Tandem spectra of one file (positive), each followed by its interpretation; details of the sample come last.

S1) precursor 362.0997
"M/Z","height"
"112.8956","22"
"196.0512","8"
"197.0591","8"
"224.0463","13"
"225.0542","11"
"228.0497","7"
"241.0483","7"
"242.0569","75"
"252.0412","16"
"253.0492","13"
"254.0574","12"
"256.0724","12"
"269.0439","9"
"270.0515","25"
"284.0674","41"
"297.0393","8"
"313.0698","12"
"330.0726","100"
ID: Neutral losses: CH4O to 330.0726. Ranked ion formulas (unconfirmed): C19H17NNaO5+ (88% of fragment height); C14H21NO8P+ (91% of fragment height). Eluted at 35 s.

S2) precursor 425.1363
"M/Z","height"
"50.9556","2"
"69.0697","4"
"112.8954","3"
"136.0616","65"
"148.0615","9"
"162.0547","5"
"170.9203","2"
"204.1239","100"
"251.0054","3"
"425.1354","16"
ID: Ion formula probably C22H26KO6+. This ion alone may not settle the call. Much of the strong signal is not assigned to this ion. Eluted at 35 s.

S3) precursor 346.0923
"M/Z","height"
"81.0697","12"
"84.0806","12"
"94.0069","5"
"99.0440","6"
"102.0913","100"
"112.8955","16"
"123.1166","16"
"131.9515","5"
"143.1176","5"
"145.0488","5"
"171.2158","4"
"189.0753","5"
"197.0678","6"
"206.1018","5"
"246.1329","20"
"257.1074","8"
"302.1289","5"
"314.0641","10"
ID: Small ions: 143.1176 C7H15N2O+, 123.1166 C9H15+, 102.0913 C5H12NO+, 99.0440 C5H7O2+, 84.0806 C5H10N+, 81.0697 C6H9+. Ranked ion formulas (unconfirmed): C12H21NNaO7S+ (69% of fragment height). Eluted at 36 s.

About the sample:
MS platform: Thermo Fusion
Run type: standard
Material: metabolite standards
Method: positive ion mode
Dataset: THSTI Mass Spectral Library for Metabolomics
